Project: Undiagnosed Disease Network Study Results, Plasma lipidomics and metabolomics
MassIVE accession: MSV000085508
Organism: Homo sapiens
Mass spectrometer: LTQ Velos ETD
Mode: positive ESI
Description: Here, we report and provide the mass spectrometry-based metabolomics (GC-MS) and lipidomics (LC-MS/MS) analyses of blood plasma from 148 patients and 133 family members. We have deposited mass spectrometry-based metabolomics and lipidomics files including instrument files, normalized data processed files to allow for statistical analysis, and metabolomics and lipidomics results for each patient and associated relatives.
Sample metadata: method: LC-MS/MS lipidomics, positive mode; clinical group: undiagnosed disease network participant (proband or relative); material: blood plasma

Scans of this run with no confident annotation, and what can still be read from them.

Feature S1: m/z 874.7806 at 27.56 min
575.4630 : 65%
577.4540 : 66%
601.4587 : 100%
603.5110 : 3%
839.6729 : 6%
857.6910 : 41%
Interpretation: Tentative composition C55H104NO6+. A better scan would help confirm this. Some main peaks are unassigned, so the spectrum may be mixed.

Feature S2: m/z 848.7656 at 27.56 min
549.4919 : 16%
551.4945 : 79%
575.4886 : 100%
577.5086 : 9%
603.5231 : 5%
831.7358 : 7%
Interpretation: Tentative composition C53H102NO6+. A better scan would help confirm this.

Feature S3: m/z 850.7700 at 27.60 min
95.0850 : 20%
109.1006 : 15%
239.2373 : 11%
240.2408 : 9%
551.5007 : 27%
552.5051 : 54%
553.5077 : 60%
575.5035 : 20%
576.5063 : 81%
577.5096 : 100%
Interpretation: Tentative composition C53H102NO6+. What was isolated is the M+2 isotope of that ion.
